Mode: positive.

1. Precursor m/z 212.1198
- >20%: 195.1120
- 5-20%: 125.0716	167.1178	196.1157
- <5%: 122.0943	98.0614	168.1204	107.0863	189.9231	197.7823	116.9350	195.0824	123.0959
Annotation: No confident formula. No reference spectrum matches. Retention 33 s.

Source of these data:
Sample origin: Homo sapiens
Acquired on: maXis impact HD
Preparation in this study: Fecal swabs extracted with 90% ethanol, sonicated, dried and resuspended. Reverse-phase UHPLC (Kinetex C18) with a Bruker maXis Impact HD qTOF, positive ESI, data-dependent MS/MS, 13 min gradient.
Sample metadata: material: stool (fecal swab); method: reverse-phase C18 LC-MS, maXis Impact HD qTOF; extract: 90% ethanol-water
Data set: American Gut Phase 1 - Metabolomics
Repository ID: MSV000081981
